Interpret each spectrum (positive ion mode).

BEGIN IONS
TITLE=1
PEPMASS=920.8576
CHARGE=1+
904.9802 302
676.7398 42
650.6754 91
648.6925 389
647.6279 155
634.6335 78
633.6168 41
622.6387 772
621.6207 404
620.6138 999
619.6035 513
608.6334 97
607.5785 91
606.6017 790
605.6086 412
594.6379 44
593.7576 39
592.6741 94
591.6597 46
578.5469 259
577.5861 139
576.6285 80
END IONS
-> Tentative composition C58H114NO6+. Observed at 72.6 min.

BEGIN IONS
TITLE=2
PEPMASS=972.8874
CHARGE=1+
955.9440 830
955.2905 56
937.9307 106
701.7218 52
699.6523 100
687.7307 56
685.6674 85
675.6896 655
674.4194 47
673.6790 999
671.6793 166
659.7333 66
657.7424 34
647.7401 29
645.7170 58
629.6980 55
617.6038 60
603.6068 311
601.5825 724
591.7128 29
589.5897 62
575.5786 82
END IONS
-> Ion formula C62H118NO6+; adduct and structure open. This scan alone may not settle the call. Observed at 72.6 min.

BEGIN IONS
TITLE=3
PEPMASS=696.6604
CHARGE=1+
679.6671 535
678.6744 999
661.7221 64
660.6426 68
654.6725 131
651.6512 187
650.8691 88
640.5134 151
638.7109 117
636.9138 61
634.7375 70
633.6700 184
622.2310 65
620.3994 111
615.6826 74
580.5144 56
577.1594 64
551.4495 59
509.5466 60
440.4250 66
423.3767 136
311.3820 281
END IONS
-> Tentative composition C47H86NO2+. Observed at 72.7 min.

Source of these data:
Organism or sample type: Mus musculus
Instrument: LTQ Orbitrap Velos Pro
Study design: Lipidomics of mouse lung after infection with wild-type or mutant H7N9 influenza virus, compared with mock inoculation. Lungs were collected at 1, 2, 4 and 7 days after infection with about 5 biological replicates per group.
This injection: time: 7 days; method: lipidomics LC-MS/MS positive mode, LTQ Orbitrap Velos Pro; material: lung
Project: Mouse lung lipidomics response to a wild type infectious clone of H7N9 Influenza virus and mutants
MassIVE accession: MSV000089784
